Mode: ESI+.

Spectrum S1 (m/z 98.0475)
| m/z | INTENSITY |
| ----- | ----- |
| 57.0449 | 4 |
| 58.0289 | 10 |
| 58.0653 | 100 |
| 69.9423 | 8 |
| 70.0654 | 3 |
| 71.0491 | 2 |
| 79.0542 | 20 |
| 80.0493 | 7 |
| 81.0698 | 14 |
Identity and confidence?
Low-mass fragments fit 58.0289 C2H4NO+.

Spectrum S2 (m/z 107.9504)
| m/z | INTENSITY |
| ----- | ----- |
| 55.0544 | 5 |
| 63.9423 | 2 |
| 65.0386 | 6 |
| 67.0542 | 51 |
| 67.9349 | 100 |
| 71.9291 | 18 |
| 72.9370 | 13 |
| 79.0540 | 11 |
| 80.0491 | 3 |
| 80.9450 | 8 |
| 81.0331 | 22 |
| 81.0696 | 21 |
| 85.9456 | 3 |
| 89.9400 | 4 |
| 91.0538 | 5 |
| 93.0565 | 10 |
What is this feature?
Losses from the precursor: 2 H2O to 71.9291.

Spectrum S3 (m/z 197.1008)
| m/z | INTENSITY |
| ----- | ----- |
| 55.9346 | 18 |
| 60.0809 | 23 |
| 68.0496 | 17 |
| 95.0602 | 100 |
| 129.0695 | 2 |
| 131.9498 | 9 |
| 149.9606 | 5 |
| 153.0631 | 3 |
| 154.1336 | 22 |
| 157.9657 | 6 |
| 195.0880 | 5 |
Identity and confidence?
Low-mass fragments fit 68.0496 C4H6N+, 60.0809 C3H10N+.

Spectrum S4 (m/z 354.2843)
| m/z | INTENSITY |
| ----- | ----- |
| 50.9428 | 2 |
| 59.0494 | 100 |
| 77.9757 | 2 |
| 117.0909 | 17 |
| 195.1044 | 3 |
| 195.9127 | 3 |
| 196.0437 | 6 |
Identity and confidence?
Low-mass fragments fit 117.0909 C6H13O2+, 59.0494 C3H7O+.

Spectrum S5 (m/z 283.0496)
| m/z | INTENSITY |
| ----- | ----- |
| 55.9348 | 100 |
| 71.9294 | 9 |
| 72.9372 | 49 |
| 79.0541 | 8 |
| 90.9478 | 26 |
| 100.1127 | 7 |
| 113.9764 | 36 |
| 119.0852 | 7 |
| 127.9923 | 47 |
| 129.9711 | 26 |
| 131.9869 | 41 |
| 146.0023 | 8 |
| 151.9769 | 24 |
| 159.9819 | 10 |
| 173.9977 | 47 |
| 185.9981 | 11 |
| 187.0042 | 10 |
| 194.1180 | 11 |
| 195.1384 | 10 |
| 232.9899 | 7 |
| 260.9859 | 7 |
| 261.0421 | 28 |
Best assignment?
Low-mass fragments fit 119.0852 C9H11+, 79.0541 C6H7+.

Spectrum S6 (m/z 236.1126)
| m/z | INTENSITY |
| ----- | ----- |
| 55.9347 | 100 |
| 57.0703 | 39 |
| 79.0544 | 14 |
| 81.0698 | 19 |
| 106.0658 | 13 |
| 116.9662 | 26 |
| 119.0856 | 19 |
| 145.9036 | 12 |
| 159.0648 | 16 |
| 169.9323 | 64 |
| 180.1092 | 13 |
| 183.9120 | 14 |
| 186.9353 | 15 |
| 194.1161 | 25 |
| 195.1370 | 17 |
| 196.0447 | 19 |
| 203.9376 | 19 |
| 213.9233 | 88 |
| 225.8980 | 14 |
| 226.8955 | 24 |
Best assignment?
Tentative composition C9H18NO6+. The call may need more than this one scan. Much of the strong signal is not assigned to this ion.

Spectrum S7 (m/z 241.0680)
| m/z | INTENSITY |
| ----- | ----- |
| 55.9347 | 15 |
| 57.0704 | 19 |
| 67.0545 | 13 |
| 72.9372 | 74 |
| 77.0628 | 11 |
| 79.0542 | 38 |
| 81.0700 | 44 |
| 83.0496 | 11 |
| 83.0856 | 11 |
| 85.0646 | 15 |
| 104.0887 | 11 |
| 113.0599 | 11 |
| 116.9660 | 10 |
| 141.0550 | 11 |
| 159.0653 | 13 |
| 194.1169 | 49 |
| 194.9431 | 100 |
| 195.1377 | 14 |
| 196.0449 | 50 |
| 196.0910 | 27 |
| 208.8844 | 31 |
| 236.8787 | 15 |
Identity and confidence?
Low-mass fragments fit 159.0653 C7H11O4+, 141.0550 C7H9O3+, 113.0599 C6H9O2+, 85.0646 C5H9O+, 83.0856 C6H11+, 83.0496 C5H7O+, 81.0700 C6H9+, 79.0542 C6H7+, 67.0545 C5H7+, 57.0704 C4H9+.

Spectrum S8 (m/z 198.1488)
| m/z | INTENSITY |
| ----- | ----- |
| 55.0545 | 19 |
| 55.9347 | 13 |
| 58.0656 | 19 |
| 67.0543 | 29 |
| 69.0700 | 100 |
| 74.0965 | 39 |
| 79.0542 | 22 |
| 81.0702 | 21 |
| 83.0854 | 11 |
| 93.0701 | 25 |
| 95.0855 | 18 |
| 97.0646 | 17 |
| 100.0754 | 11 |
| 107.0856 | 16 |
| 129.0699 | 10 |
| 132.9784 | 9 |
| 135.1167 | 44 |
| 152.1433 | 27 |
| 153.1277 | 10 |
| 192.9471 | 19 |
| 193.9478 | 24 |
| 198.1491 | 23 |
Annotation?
Tentative composition C11H20NO2+. The call may need more than this one scan. (p = 0.84).
Assigned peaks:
- m/z 198.1491 C11H20NO2+ (precursor)
- m/z 153.1277 C10H17O+ (loss of CH3NO)
- m/z 152.1433 C10H18N+ (loss of CH2O2)
- m/z 135.1167 C10H15+ (loss of CH5NO2)
- m/z 107.0856 C8H11+ (loss of C3H9NO2)
- m/z 100.0754 C5H10NO+ (loss of C6H10O)
- m/z 97.0646 C6H9O+ (loss of C5H11NO)
- m/z 95.0855 C7H11+ (loss of C4H9NO2)
- m/z 93.0701 C7H9+ (loss of C4H11NO2)
- m/z 83.0854 C6H11+ (loss of C5H9NO2)
- m/z 81.0702 C6H9+ (loss of C5H11NO2)
- m/z 79.0542 C6H7+ (loss of C5H13NO2)
- m/z 74.0965 C4H12N+ (loss of C7H8O2)
- m/z 69.0700 C5H9+ (loss of C6H11NO2)
- m/z 67.0543 C5H7+ (loss of C6H13NO2)
- m/z 58.0656 C3H8N+ (loss of C8H12O2)
- m/z 55.0545 C4H7+ (loss of C7H13NO2)
